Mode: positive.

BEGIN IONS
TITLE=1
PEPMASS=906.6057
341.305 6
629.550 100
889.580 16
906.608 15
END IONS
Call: A weak lead: PI 38:3, C47H85O13P, [M+NH4]+. tR 6.3 min.
Peak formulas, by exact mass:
  341.305 = C21H41O3+
  629.550 = C41H73O4+
  889.580 = C47H86O13P+
  906.608 = C47H89NO13P+ (precursor)

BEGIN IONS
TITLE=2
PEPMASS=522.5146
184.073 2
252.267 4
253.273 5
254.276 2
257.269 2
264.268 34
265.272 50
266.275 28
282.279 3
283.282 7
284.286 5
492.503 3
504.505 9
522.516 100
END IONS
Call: Ion formula probably C34H66NO2+. The selected precursor is its M+2 isotope peak. tR 6.8 min.

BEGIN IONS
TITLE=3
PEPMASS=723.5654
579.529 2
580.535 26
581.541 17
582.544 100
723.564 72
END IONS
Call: Losses from the precursor: C2H8NO4P to 582.544. Candidate ion formulas, none certain: C38H80N2O8P+ (87% of fragment height). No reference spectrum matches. tR 7.4 min.

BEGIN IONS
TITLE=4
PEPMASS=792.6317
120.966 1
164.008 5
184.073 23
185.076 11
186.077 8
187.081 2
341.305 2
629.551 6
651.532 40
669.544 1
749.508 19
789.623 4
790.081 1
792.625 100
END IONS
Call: Ion formula probably C47H87NO6P+. This ion alone may not settle the call. tR 7.4 min.
Peak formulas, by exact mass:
  184.073 = C5H15NO4P+
  792.625 = C47H87NO6P+ (precursor)

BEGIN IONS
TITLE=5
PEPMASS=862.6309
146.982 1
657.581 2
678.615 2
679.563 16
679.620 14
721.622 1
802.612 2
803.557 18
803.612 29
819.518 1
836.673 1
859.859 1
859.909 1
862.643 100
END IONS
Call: Likely formula C50H88NO8P ([M+H]+, ion C50H89NO8P+). tR 7.9 min.
Peak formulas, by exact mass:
  657.581 = C43H77O4+
  802.612 = C48H85NO6P+
  803.557 = C47H80O8P+

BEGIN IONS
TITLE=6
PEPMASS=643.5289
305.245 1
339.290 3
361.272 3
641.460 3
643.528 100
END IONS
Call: Ion formula probably C39H72NaO5+. tR 8.0 min.

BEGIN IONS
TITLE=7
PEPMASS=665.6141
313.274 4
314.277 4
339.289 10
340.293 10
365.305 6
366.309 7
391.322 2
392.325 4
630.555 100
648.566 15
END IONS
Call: Candidate ion formulas, none certain: C42H81O5+ (70% of fragment height). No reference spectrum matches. tR 8.3 min.

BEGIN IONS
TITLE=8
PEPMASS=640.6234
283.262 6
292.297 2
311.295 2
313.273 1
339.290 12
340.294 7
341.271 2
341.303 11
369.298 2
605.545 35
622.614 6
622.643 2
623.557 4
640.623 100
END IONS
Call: Ion formula C40H82NO4+; adduct and structure open. Likely class: Glycerolipids. tR 8.3 min.
Peak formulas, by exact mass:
  283.262 = C18H35O2+
  292.297 = C20H38N+
  311.295 = C20H39O2+
  339.290 = C21H39O3+
  341.303 = C21H41O3+
  622.614 = C40H80NO3+
  640.623 = C40H82NO4+ (precursor)

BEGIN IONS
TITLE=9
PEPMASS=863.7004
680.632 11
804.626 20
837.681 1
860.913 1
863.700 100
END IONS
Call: A weak lead: SM 44:2;O2, C49H97N2O6P, [M+Na]+. tR 8.4 min.
Peak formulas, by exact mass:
  804.626 = C46H88NNaO6P+
  863.700 = C49H97N2NaO6P+ (precursor)

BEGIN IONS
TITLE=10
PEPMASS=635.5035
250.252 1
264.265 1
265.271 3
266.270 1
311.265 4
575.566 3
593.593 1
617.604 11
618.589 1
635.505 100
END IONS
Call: Ion formula C37H72KO5+; adduct and structure open. This ion alone may not settle the call. tR 8.4 min.

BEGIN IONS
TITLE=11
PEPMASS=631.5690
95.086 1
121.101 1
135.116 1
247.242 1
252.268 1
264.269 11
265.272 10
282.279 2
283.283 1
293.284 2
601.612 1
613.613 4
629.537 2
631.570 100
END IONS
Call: Low-mass fragments fit 95.086 C7H11+. No formula scored well. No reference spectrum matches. tR 8.5 min.

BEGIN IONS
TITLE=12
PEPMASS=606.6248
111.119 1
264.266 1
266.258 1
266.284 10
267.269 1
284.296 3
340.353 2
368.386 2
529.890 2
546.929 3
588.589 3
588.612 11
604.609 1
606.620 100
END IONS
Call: Losses from the precursor: H2O to 588.612. Candidate ion formulas, none certain: C40H80NO2+ (65% of fragment height). If C40H80NO2+: fragments: 588.612 C40H78NO+, 368.386 C24H50NO+, 284.296 C18H38NO+, 267.269 C18H35O+, 266.284 C18H36N+, 264.266 C18H34N+. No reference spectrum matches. tR 8.6 min.

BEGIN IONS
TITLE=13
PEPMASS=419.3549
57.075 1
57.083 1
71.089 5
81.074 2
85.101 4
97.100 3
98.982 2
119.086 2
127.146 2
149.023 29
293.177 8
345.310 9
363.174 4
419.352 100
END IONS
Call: Ion formula probably C27H47O3+. A better scan would help confirm this. tR 8.8 min.

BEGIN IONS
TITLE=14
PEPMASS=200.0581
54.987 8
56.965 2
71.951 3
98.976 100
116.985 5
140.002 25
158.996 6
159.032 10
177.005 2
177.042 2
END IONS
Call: Likely calcium adduct ion: CaC7H14NO3+. tR 8.9 min.

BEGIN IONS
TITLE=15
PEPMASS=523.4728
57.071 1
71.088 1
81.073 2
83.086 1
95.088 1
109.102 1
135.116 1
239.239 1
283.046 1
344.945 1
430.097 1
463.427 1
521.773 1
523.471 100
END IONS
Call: Ion formula probably C33H63O4+. tR 9.1 min.

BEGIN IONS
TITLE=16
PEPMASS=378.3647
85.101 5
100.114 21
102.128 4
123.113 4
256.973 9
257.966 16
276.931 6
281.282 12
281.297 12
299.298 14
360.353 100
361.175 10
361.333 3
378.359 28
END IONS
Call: Losses from the precursor: H2O to 360.353. Low-mass fragments fit 85.101 C6H13+. No formula scored well. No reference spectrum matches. tR 9.3 min.

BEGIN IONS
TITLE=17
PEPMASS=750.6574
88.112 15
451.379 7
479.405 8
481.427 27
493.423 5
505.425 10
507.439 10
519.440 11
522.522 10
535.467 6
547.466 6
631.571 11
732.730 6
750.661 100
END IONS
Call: Ion formula probably C46H88NO6+. tR 9.5 min.
Peak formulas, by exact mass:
  451.379 = C28H51O4+
  479.405 = C30H55O4+
  481.427 = C30H57O4+
  493.423 = C31H57O4+
  505.425 = C32H57O4+
  507.439 = C32H59O4+
  519.440 = C33H59O4+
  522.522 = C34H68NO2+
  535.467 = C34H63O4+
  631.571 = C41H75O4+
  750.661 = C46H88NO6+ (precursor)

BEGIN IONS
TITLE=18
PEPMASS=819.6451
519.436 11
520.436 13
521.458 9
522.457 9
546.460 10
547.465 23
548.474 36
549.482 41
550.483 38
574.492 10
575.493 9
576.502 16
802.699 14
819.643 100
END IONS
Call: Ion formula probably C51H88NaO6+. tR 9.7 min.
Peak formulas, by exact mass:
  519.436 = C31H60NaO4+
  547.465 = C33H64NaO4+
  549.482 = C33H66NaO4+
  819.643 = C51H88NaO6+ (precursor)

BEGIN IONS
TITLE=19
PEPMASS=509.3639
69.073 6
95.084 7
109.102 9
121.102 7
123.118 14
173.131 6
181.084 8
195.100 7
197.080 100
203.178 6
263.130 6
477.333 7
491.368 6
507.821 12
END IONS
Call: Low-mass fragments fit 123.118 C9H15+, 121.102 C9H13+, 109.102 C8H13+. No formula scored well. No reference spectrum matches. tR 10.0 min.

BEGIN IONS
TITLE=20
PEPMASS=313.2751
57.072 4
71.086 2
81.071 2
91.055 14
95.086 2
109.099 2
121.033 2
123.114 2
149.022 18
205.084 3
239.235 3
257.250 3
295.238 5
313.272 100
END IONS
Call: Ion formula probably C19H37O3+. Possibly formed in the source. tR 10.2 min.

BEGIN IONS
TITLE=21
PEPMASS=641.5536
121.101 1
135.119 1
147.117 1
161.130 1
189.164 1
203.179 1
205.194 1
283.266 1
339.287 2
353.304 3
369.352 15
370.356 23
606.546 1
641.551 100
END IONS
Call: Ion formula probably C42H73O4+. tR 10.7 min.

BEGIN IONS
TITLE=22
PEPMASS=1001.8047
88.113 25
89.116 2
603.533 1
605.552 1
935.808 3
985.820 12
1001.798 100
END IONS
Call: Ion formula probably C63H110KO6+. This ion alone may not settle the call. tR 10.8 min.

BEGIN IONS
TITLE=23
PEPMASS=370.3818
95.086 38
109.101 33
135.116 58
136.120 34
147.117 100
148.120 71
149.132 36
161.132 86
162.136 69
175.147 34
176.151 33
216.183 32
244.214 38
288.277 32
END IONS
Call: Low-mass fragments fit 147.117 C11H15+, 109.101 C8H13+, 95.086 C7H11+. No formula scored well. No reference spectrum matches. tR 11.0 min.

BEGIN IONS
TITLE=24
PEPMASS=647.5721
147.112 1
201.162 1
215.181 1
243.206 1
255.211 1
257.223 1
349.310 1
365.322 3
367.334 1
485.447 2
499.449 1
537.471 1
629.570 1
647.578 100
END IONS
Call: Ion formula probably C45H75O2+. A better scan would help confirm this. tR 11.6 min.
Peak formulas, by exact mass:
  201.162 = C15H21+
  215.181 = C16H23+
  255.211 = C19H27+
  349.310 = C23H41O2+
  365.322 = C27H41+
  367.334 = C27H43+
  499.449 = C34H59O2+
  537.471 = C37H61O2+
  629.570 = C45H73O+
  647.578 = C45H75O2+ (precursor)

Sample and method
Run type: pooled QC
Method: QTOF positive mode
Study: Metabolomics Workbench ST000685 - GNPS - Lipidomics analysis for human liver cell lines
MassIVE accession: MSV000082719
